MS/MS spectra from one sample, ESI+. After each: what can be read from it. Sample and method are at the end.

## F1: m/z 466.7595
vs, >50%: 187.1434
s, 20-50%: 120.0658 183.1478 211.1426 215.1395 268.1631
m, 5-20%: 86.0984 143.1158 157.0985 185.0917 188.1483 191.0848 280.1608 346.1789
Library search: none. No confident formula. Small ions: 120.0658 C4H10NO3+. It comes off at 3.9 min.

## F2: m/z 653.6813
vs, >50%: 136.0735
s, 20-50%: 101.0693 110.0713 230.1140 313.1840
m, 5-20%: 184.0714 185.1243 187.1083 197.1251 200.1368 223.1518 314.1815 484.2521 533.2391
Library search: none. No confident formula. It comes off at 4.1 min.

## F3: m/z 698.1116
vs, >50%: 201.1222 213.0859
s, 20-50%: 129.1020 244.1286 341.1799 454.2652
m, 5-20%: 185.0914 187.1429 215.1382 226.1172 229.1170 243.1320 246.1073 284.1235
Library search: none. No confident formula. It comes off at 4.2 min.

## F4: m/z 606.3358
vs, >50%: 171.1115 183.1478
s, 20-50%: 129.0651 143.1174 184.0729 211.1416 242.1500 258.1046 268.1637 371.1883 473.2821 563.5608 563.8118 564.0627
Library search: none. No confident formula. Small ions: 129.0651 C5H9N2O2+. It comes off at 3.8 min.

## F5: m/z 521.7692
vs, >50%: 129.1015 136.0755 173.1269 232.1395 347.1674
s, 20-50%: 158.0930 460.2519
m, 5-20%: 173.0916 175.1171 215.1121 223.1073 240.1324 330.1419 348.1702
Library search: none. No confident formula. It comes off at 3.7 min.

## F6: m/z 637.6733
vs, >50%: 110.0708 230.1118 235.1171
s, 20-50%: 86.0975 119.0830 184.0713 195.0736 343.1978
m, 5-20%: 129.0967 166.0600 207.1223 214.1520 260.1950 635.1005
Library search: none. No confident formula. It comes off at 3.9 min.

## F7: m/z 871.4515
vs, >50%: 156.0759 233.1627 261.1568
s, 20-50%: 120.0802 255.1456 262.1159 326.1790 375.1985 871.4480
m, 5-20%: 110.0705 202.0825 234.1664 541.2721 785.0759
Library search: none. No confident formula. Small ions: 156.0759 C6H10N3O2+, 120.0802 C8H10N+, 110.0705 C5H8N3+. Commonly read as 120.0802 (phenylalanine immonium), 110.0705 (histidine immonium), though other structures fit. It comes off at 3.7 min.

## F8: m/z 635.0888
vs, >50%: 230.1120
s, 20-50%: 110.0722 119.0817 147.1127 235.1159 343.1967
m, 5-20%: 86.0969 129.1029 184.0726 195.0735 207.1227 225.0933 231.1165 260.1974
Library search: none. No confident formula. Small ions: 129.1029 C6H13N2O+, 86.0969 C5H12N+. It comes off at 3.9 min.

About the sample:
Source: Mus musculus
Mass spectrometer: impact
Extract: methanol-water (1:1)
Material: caecum tissue
Health: colorectal cancer
Method: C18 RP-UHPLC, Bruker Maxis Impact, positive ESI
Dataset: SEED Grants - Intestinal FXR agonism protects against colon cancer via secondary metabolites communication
Tags: SEED Grants, Mouse, GNPS, Metabolomics
